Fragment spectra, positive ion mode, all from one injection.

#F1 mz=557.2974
85.102(6) 95.085(8)[C7H11+] 109.100(8)[C8H13+] 123.117(5)[C9H15+] 221.226(5)[C16H29+] 239.237(65)[C16H31O+] 240.240(12) 257.246(11)[C16H33O2+] 313.273(100)[C19H37O3+] 314.276(19)
331.283(7)[C19H39O4+]
Assignment: A weak lead: SQMG 16:0, C25H48O11S, [M+H]+. tR 7.0 min.

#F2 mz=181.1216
79.054(22)[C6H7+] 81.070(11)[C6H9+] 91.054(56)[C7H7+] 92.059(8) 93.070(53)[C7H9+] 95.047(14) 95.085(24)[C7H11+] 105.045(34) 105.070(62)[C8H9+] 106.075(9)
107.047(9) 107.085(100)[C8H11+] 117.069(11)[C9H9+] 119.059(11) 119.084(31)[C9H11+] 120.093(11)[C9H12+•] 121.064(24)[C8H9O+] 121.101(50)[C9H13+] 123.081(10)[C8H11O+] 130.076(22)
133.075(8) 135.080(12)[C9H11O+] 135.117(98)[C10H15+] 138.065(8) 139.073(15) 145.101(41)[C11H13+] 163.111(64)[C11H15O+] 181.122(62)[C11H17O2+ (precursor)]
Assignment: Likely Dihydroactinidiolide, CC1(C)CCCC2(C)OC(=O)C=C12 (C11H16O2, [M+H]+). Class: Benzofurans. tR 5.2 min.
Ranked candidates for C11H16O2 [M+H]+: Dihydroactinidiolide, CC1(C)CCCC2(C)OC(=O)C=C12, p=0.80; none of these, p=0.20

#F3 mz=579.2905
95.086(10)[C7H11+] 98.984(15)[H4O4P+] 109.101(7)[C8H13+] 121.100(4)[C9H13+] 123.116(5)[C9H15+] 135.115(7) 147.117(4)[C11H15+] 149.133(6)[C11H17+] 155.010(100)[C3H8O5P+] 163.148(4)[C12H19+]
175.146(4) 245.225(12)[C18H29+] 263.237(26)[C18H31O+] 264.239(5) 317.061(6) 337.272(31)[C21H37O3+] 338.275(9)
Assignment: Ion formula probably C27H48O11P+. tR 6.6 min.

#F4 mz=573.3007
155.010(13)[C3H8O5P+] 313.273(100)[C19H37O3+] 314.276(21)
Assignment: Likely the lipid LPI 16:0 (C25H49O12P, [M+H]+). tR 6.8 min.

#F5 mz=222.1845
67.053(2)[C5H7+] 70.065(3)[C4H8N+] 72.082(2) 81.032(15)[C5H5O+] 81.070(7)[C6H9+] 91.051(2) 95.048(4)[C6H7O+] 95.087(2) 98.060(25)[C5H8NO+] 107.085(2)[C8H11+]
108.081(4)[C7H10N+] 110.095(7) 124.076(19)[C7H10NO+] 124.113(5) 126.092(3)[C7H12NO+] 133.102(2) 136.075(8)[C8H10NO+] 137.084(3) 138.089(6) 150.089(14)
151.110(7)[C10H15O+] 152.106(8)[C9H14NO+] 164.105(2) 165.113(3) 166.120(2) 168.174(7)[C11H22N+] 194.190(10)[C13H24N+] 222.185(100)[C14H24NO+ (precursor)]
Assignment: Likely the lipid FA 10:2 amide of pyrrolidine (C14H23NO, [M+H]+). tR 6.6 min.

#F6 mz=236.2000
69.070(3)[C5H9+] 79.055(2) 81.033(14)[C5H5O+] 81.070(4)[C6H9+] 84.082(3) 86.097(4) 93.071(1) 95.049(8)[C6H7O+] 105.069(3)[C8H9+] 107.085(2)[C8H11+]
109.065(3)[C7H9O+] 109.102(2) 112.075(17)[C6H10NO+] 122.098(2) 123.116(2)[C9H15+] 124.112(6)[C8H14N+] 133.099(5) 134.096(2)[C9H12N+] 138.091(14)[C8H12NO+] 150.091(2)[C9H12NO+]
151.111(16)[C10H15O+] 152.109(4) 164.108(4) 166.123(3)[C10H16NO+] 178.122(2)[C11H16NO+] 179.130(2)[C11H17NO+•] 208.205(8)[C14H26N+] 236.200(100)[C15H26NO+ (precursor)]
Assignment: Likely the lipid FA 10:2 amide of piperidine (C15H25NO, [M+H]+). tR 7.1 min.

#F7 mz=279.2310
67.054(34)[C5H7+] 79.055(18)[C6H7+] 81.070(77)[C6H9+] 91.055(10)[C7H7+] 93.070(22)[C7H9+] 95.085(100)[C7H11+] 97.064(8)[C6H9O+] 105.042(7) 105.070(13)[C8H9+] 107.085(18)[C8H11+]
109.101(40)[C8H13+] 121.102(15) 123.116(14)[C9H15+] 131.082(16) 133.100(20) 135.117(27)[C10H15+] 137.131(22) 145.099(17) 147.124(7) 149.097(8)
149.133(14) 151.112(9) 159.117(14) 173.134(17) 184.071(6) 187.148(7) 236.201(38) 240.100(6)
Assignment: Likely the lipid FA 18:3 (C18H30O2, [M+H]+). tR 7.1 min.

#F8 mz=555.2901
98.983(10)[H4O4P+] 155.010(100)[C3H8O5P+] 156.013(4) 239.236(11)[C16H31O+] 272.130(5) 313.273(31)[C19H37O3+] 314.274(5) 317.062(4)[C9H18O10P+] 393.242(4) 473.178(4)
553.422(13)
Assignment: Likely the lipid LPI 16:0 (C25H49O12P, [M+H-H2O]+). tR 6.8 min.

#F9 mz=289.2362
81.070(35)[C6H9+] 83.086(21)[C6H11+] 91.054(13)[C7H7+] 93.070(25)[C7H9+] 95.086(67)[C7H11+] 97.101(20)[C7H13+] 105.070(16)[C8H9+] 107.085(29)[C8H11+] 109.101(47)[C8H13+] 119.085(28)[C9H11+]
121.101(43)[C9H13+] 123.116(21)[C9H15+] 133.101(42)[C10H13+] 135.116(58)[C10H15+] 137.059(34) 137.132(17)[C10H17+] 143.049(16) 147.116(42)[C11H15+] 149.132(16)[C11H17+] 153.127(12)[C10H17O+]
160.051(13) 161.132(31) 171.042(18) 175.147(13)[C13H19+] 203.069(100) 204.073(17) 217.194(31)[C16H25+] 235.205(19)[C16H27O+]
Assignment: Ion formula C16H33O4+; adduct and structure open. tR 5.3 min.

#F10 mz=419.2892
117.033(5)[C8H5O+] 145.028(42)[C9H5O2+] 146.032(5) 177.054(100)[C10H9O3+] 178.057(10) 226.215(10)[C14H28NO+] 243.241(11)[C14H31N2O+]
Assignment: Ion C24H39N2O4+, likely [M+H]+ of C24H38N2O4; structure open. tR 6.3 min.

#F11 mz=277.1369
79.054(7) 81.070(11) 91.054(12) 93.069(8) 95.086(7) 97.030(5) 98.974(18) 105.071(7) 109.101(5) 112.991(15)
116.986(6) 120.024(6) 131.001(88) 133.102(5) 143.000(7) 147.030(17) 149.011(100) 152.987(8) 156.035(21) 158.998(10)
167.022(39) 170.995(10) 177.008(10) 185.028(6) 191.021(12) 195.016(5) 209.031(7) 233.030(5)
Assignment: Probably not a sample metabolite as such: calcium adduct ion, CaC11H27NO2S+. tR 6.9 min.

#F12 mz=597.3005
98.984(5)[H4O4P+] 155.010(13)[C3H8O5P+] 173.021(4)[C3H10O6P+] 261.036(4)[C6H14O9P+] 263.236(7)[C18H31O+] 335.071(4)[C9H20O11P+] 337.272(100)[C21H37O3+] 338.276(25)
Assignment: A weak lead: LPI 18:2, C27H49O12P, [M+H]+. tR 6.6 min.

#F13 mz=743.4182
85.028(37)[C4H5O2+] 107.085(17)[C8H11+] 109.101(25)[C8H13+] 119.085(17)[C9H11+] 121.101(23)[C9H13+] 129.054(83)[C6H9O3+] 135.116(22)[C10H15+] 147.064(58)[C6H11O4+] 147.116(22)[C11H15+] 149.132(35)[C11H17+]
159.116(21)[C12H15+] 161.132(24)[C12H17+] 163.148(23)[C12H19+] 173.132(16)[C13H17+] 175.147(21)[C13H19+] 189.163(19)[C14H21+] 201.162(24)[C15H21+] 215.179(26)[C16H23+] 239.091(25)[C12H15O5+] 269.225(29)[C20H29+]
271.241(100)[C20H31+] 272.245(24) 275.111(16)[C12H19O7+] 293.122(15)[C12H21O8+] 381.277(18)[C26H37O2+] 399.287(27)[C26H39O3+] 417.298(52)[C26H41O4+] 418.301(17)
Assignment: Ion C38H63O14+, likely [M+H]+ of C38H62O14; structure open. tR 5.7 min.

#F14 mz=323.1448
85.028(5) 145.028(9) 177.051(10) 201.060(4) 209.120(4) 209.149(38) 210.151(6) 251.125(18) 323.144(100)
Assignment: Ion formula probably C15H24NaO6+. A better scan would help confirm this. tR 6.0 min.

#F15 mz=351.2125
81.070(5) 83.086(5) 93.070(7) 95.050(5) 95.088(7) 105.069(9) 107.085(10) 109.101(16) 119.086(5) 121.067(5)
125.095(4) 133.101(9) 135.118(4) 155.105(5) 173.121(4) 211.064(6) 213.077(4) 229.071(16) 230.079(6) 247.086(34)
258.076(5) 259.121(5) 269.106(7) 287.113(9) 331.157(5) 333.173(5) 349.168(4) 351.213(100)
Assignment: Ion formula probably C18H32NaO5+. A better scan would help confirm this. tR 5.2 min.

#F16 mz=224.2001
67.055(5)[C5H7+] 69.070(3)[C5H9+] 79.054(5)[C6H7+] 81.034(28)[C5H5O+] 81.070(19)[C6H9+] 83.049(3)[C5H7O+] 83.086(6)[C6H11+] 84.045(6)[C4H6NO+] 95.048(16)[C6H7O+] 96.045(3)[C5H6NO+]
98.060(28)[C5H8NO+] 100.111(6)[C6H14N+] 105.070(5)[C8H9+] 107.085(4)[C8H11+] 109.064(8)[C7H9O+] 109.101(18)[C8H13+] 112.075(11)[C6H10NO+] 123.116(9)[C9H15+] 126.091(10)[C7H12NO+] 133.100(8)
150.126(6)[C10H16N+] 151.111(19)[C10H15O+] 152.108(4) 154.122(9)[C9H16NO+] 167.130(3) 168.138(50)[C10H18NO+] 169.141(3) 224.200(100)[C14H26NO+ (precursor)]
Assignment: Likely the lipid FA 10:2 amide of isobutylamine (C14H25NO, [M+H]+). tR 6.8 min.

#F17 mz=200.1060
91.054(8)[C7H7+] 106.064(11) 107.072(6) 108.045(12) 109.052(100)[C6H7NO+•] 110.054(4) 115.054(12)[C9H7+] 143.047(4) 185.084(9) 198.089(8)
200.106(26)[C13H14NO+ (precursor)]
Assignment: Ion C13H14NO+, likely [M+H]+ of C13H13NO; structure open. A better scan would help confirm this. tR 5.6 min.

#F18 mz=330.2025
97.101(5)[C7H13+] 103.053(16)[C8H7+] 105.033(14)[C7H5O+] 109.099(5) 119.085(5)[C9H11+] 121.099(7) 131.049(100)[C9H7O+] 132.053(8) 137.061(15) 149.057(15)[C7H10NaO2+]
149.130(4) 157.100(23)[C12H13+] 158.102(5) 163.076(11) 185.134(10) 330.203(13)[C18H29NNaO3+ (precursor)]
Assignment: Tentatively Dihydrocapsaicin, COc1cc(CNC(=O)CCCCCCC(C)C)ccc1O (C18H29NO3, [M+Na]+). A better scan would help confirm this. tR 6.5 min.
Ranked candidates for C18H29NO3 [M+Na]+: Dihydrocapsaicin, COc1cc(CNC(=O)CCCCCCC(C)C)ccc1O, p=0.55; n-vanillyldecanamide, CCCCCCCCCC(=O)NCc1ccc(O)c(OC)c1, p=0.10; N-[(4-hydroxy-3-methoxyphenyl)methyl]-7-methylnonanamide, CCC(C)CCCCCC(=O)NCc1ccc(O)c(OC)c1, p=0.03; none of these, p=0.32

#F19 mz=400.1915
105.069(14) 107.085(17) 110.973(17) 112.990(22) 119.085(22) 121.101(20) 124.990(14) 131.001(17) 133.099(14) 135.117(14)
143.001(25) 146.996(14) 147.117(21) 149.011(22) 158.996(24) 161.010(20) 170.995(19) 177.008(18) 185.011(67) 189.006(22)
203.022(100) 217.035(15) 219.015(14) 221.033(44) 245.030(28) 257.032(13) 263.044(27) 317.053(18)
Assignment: By mass alone: 135.117 C10H15+, 121.101 C9H13+, 119.085 C9H11+, 107.085 C8H11+, 105.069 C8H9+. Formula: undetermined. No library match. tR 5.7 min.

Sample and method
Source given for the study: food metagenome
Acquired on: maXis
Extract: ethanol-water (19:1)
Material: Hot_pepper_sauce
Food category: food_source_plant
Setting: solid material, frozen
Method: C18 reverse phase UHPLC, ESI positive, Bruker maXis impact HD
Dataset: GFOP - Food - Beverage - Data set 1
Tags: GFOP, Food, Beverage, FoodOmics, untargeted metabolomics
